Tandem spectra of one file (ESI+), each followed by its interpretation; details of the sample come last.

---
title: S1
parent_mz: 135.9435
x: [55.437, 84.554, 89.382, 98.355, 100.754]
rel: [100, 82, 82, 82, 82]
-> Reads as inorganic or metal-containing ion. A better scan would help confirm this. Confidence 0.77. RT = 1388 s Energy setting: 20.

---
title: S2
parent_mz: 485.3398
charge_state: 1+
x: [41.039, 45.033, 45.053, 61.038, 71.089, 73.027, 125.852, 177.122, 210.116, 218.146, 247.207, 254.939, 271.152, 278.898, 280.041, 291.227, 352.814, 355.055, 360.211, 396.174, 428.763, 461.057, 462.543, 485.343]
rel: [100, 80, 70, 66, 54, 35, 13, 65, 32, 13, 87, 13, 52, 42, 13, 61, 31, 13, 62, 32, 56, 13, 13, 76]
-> Fragments with one fitting formula: 73.027 C3H5O2+, 45.033 C2H5O+, 41.039 C3H5+. RT = 1388 s Energy setting: 20.

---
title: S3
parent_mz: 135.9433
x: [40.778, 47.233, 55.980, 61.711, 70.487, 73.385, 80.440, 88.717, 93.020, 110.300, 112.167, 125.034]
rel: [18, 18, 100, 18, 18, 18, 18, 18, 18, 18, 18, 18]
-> Reads as inorganic or metal-containing ion. A better scan would help confirm this. Confidence 0.74. RT = 1389 s Energy setting: 20.

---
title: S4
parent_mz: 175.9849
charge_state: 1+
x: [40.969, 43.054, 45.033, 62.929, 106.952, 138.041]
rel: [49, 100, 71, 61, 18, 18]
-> No annotation. RT = 1389 s Energy setting: 20.

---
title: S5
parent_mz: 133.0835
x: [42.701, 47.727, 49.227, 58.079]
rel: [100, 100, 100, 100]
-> The ion is C6H13O3+. A better scan would help confirm this. Much of the strong signal is not assigned to this ion. RT = 1390 s Energy setting: 20.

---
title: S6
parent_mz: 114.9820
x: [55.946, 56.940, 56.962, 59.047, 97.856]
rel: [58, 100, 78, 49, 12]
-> Reads as inorganic or metal-containing ion. Confidence 0.65. RT = 1392 s Energy setting: 20.

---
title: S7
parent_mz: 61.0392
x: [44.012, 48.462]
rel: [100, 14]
label: ["CH2NO+ (loss of NH3)", null]
-> Likely Urea, NC(N)=O (CH4N2O, [M+H]+). A better scan would help confirm this. Confidence 0.74. RT = 1392 s Energy setting: 20.
Candidates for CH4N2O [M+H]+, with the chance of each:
0.74 Urea, NC(N)=O
0.26 something else

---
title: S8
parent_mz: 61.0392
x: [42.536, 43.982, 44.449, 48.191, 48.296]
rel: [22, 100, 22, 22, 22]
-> Ion formula probably CH5N2O+. A better scan would help confirm this. Much of the strong signal is not assigned to this ion. RT = 1393 s Energy setting: 20.

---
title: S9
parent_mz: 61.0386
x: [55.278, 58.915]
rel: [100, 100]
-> Ion formula probably CH5N2O+. A better scan would help confirm this. Much of the strong signal is not assigned to this ion. RT = 1394 s Energy setting: 20.

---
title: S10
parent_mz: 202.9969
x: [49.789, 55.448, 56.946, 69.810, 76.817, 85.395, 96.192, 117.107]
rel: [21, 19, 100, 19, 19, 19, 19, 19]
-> Reads as inorganic or metal-containing ion. A better scan would help confirm this. Confidence 0.78. RT = 1394 s Energy setting: 20.

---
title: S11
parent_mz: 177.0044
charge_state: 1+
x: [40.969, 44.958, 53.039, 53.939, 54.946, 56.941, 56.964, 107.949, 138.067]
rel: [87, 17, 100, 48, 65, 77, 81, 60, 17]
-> Reads as inorganic or metal-containing ion. Confidence 0.65. RT = 1395 s Energy setting: 20.

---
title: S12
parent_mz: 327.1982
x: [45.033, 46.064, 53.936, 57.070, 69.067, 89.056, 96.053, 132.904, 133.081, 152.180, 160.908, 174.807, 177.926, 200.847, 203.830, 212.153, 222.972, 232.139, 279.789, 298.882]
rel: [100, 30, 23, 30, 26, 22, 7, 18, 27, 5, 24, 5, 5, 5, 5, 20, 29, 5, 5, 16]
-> Ion formula probably C14H31O8+. The call may need more than this one scan. Much of the strong signal is not assigned to this ion. RT = 1395 s Energy setting: 20.

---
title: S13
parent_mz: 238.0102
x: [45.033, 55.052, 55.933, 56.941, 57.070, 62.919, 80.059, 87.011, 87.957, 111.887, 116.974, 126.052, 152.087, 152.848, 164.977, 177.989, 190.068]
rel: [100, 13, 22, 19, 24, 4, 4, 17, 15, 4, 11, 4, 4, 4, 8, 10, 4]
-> Precursor loses C2H4O2 to 177.989. Fragments with one fitting formula: 57.070 C4H9+, 55.052 C4H7+, 45.033 C2H5O+. RT = 1397 s Energy setting: 20.

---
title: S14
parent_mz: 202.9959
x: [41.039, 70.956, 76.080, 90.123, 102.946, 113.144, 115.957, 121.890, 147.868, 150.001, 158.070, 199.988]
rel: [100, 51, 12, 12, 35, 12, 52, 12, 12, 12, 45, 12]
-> Reads as inorganic or metal-containing ion. A better scan would help confirm this. Confidence 0.76. RT = 1398 s Energy setting: 20.

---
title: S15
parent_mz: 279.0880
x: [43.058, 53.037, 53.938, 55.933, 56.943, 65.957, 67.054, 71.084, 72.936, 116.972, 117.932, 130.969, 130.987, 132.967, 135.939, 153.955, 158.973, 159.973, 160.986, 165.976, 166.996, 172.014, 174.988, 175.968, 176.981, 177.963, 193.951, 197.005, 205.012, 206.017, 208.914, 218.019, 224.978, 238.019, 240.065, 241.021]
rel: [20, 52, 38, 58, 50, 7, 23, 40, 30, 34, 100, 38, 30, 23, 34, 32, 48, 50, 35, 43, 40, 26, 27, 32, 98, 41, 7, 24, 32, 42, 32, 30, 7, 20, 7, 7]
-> Fragments with one fitting formula: 71.084 C5H11+, 67.054 C5H7+. RT = 1398 s Energy setting: 20.

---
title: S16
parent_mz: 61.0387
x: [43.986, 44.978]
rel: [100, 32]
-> Ion formula probably CH5N2O+. Much of the strong signal is not assigned to this ion. RT = 1398 s Energy setting: 20.

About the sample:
Species: Homo sapiens
Instrument: Bruker TIMS tof MS
Study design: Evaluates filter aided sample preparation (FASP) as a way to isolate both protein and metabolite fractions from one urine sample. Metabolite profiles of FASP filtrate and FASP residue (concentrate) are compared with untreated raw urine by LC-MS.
Preparation in this study: Urine centrifuged, passed through 10 kDa FASP membrane (filtrate and residue collected) or left untreated, water-diluted; reversed-phase C18 LC, Bruker timsTOF/QTOF, positive mode, auto-MS/MS.
Sample: material: urine; extract: FASP filtrate; chromatography: Reversed phase; Bruker Intensity Solo 1.8 C18-2 (2.1 × 100 mm 1.8 μm 90 Å); sample source: Urine
Title: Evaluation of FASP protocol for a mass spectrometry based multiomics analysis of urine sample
